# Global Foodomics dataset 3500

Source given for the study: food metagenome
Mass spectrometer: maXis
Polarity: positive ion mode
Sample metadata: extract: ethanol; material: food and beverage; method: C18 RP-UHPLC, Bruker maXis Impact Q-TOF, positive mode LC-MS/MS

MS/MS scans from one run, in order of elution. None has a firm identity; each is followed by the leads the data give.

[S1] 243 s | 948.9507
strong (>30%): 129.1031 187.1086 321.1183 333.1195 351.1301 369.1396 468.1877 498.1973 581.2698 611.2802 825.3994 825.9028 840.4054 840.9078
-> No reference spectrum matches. No confident formula. Low-mass fragments fit 129.1031 C6H13N2O+.

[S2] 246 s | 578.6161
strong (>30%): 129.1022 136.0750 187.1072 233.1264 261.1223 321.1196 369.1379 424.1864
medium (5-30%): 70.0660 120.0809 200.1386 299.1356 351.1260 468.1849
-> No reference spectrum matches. No confident formula. Low-mass fragments fit 120.0809 C8H10N+, 70.0660 C4H8N+. Commonly read as 120.0809 (phenylalanine immonium), 70.0660 (proline immonium), though other structures fit.

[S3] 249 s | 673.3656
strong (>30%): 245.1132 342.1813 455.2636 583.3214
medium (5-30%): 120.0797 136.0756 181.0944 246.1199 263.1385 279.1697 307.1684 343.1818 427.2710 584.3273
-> Likely formula C32H48N8O8 ([M+H]+, ion C32H49N8O8+). This scan alone may not settle the call.
Peaks: 136.0756 = C8H10NO+; 246.1199 = C8H16N5O4+; 263.1385 = C10H15N8O+; 279.1697 = C11H19N8O+; 583.3214 = C25H43N8O8+ loss of C7H6
Structure candidates for C32H48N8O8 [M+H]+, most likely first: CC(C)CC(NC(=O)C(NC(=O)C(CCC(N)=O)NC(=O)C(Cc1c[nH]c2ccccc12)NC(=O)C(N)CCC(N)=O)C(C)C)C(=O)O (in silico) 0.10; not listed 0.90

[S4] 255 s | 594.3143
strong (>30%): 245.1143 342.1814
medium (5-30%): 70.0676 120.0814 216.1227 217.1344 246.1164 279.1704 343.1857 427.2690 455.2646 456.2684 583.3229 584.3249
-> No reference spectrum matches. No confident formula. Low-mass fragments fit 120.0814 C8H10N+. Commonly read as 120.0814 (phenylalanine immonium), though other structures fit.

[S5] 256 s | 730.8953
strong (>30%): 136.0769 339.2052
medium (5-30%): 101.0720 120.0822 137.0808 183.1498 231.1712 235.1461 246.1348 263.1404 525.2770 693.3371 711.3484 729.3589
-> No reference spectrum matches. No confident formula. Low-mass fragments fit 136.0769 C8H10NO+, 120.0822 C8H10N+, 101.0720 C4H9N2O+. Commonly read as 136.0769 (tyrosine immonium), though other structures fit.

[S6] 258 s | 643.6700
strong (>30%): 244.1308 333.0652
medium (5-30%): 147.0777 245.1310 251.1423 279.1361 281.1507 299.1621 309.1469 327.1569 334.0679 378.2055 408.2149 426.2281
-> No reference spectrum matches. No confident formula.

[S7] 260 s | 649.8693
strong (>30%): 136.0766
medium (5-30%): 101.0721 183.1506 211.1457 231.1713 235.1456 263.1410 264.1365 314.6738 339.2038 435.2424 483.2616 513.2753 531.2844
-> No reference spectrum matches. No confident formula. Low-mass fragments fit 136.0766 C8H10NO+, 101.0721 C4H9N2O+. Commonly read as 136.0766 (tyrosine immonium), though other structures fit.

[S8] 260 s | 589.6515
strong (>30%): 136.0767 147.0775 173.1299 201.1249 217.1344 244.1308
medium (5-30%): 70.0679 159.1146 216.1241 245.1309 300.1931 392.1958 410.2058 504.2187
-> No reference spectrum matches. No confident formula. Low-mass fragments fit 136.0767 C8H10NO+. Commonly read as 136.0767 (tyrosine immonium), though other structures fit.

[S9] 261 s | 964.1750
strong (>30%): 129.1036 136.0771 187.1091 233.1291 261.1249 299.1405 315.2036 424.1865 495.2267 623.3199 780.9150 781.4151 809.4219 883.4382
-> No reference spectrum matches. No confident formula. Low-mass fragments fit 136.0771 C8H10NO+, 129.1036 C6H13N2O+. Commonly read as 136.0771 (tyrosine immonium), though other structures fit.

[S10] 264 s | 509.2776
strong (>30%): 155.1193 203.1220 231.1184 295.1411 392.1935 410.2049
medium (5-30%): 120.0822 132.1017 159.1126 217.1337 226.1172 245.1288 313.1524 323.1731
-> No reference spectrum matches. No confident formula. Low-mass fragments fit 155.1193 C8H15N2O+, 120.0822 C8H10N+. Commonly read as 120.0822 (phenylalanine immonium), though other structures fit.

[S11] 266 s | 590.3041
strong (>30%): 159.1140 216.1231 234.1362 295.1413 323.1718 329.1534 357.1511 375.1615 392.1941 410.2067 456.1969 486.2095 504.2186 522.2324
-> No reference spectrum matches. No confident formula.

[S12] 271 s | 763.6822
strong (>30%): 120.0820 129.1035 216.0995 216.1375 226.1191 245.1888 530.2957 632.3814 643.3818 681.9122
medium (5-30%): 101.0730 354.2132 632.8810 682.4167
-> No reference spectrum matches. No confident formula. Low-mass fragments fit 129.1035 C6H13N2O+, 120.0820 C8H10N+. Commonly read as 120.0820 (phenylalanine immonium), though other structures fit.

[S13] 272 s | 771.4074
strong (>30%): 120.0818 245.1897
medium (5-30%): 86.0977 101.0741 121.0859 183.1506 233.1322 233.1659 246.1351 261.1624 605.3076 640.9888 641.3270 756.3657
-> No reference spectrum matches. No confident formula. Low-mass fragments fit 120.0818 C8H10N+, 86.0977 C5H12N+. Commonly read as 120.0818 (phenylalanine immonium), 86.0977 (leucine or isoleucine immonium), though other structures fit.

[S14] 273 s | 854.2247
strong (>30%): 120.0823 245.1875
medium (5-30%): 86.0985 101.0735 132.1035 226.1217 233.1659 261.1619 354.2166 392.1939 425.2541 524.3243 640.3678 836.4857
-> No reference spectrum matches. No confident formula. Low-mass fragments fit 132.1035 C6H14NO2+, 120.0823 C8H10N+. Commonly read as 120.0823 (phenylalanine immonium), though other structures fit.

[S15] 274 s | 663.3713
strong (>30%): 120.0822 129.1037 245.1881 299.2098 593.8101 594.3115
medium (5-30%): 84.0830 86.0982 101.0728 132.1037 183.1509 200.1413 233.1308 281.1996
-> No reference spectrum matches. No confident formula. Low-mass fragments fit 129.1037 C6H13N2O+, 120.0822 C8H10N+. Commonly read as 120.0822 (phenylalanine immonium), though other structures fit.

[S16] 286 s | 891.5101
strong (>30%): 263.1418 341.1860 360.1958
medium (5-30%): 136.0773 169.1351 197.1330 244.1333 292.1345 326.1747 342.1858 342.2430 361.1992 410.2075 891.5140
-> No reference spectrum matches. No confident formula. Low-mass fragments fit 169.1351 C9H17N2O+.

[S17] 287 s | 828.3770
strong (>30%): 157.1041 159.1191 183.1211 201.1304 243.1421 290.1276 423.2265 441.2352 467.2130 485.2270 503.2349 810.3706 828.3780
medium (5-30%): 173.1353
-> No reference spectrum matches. No confident formula. Neutral losses: H2O to 810.3706.

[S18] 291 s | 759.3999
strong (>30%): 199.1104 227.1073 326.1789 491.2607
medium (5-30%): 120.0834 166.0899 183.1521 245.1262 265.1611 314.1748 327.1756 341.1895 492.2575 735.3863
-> Tentative composition C31H55N10O12+. This spectrum alone may not be enough to confirm it.
Peaks: 199.1104 = C12H13N3+•; 227.1073 = C15H15O2+; 265.1611 = C19H21O+; 326.1789 = C9H24N7O6+

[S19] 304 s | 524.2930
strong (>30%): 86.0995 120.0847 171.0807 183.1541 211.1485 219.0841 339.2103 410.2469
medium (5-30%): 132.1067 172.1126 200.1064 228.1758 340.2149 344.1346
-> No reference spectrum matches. No confident formula. Low-mass fragments fit 172.1126 C12H14N+.

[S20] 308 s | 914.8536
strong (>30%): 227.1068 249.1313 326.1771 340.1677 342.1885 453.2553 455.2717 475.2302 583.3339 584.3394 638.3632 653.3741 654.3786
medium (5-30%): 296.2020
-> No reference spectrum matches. No confident formula.

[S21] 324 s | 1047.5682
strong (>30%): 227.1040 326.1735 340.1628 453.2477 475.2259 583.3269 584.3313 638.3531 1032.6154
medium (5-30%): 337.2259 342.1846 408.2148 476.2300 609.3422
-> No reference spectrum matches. No confident formula.

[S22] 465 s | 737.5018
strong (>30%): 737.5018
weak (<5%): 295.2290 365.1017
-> Likely formula C36H74O13 ([M+Na]+, ion C36H74NaO13+). Likely class: Organooxygen compounds. This ion alone may not settle the call.
Peaks: 295.2290 = C18H31O3+; 737.5018 = precursor
